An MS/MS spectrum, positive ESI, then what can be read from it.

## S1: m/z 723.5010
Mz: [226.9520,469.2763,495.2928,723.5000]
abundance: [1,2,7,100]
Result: Best ion formula, uncertain: C39H72NaO10+. Confidence 0.75. Retention time: 23.1 min.
Fragment ions: 469.2763 C23H42NaO8+; 495.2928 C25H44NaO8+; 723.5000 precursor

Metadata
Organism or sample type: Pseudo-nitzschia multistriata
Instrument: Bruker Daltonics maXis series
Run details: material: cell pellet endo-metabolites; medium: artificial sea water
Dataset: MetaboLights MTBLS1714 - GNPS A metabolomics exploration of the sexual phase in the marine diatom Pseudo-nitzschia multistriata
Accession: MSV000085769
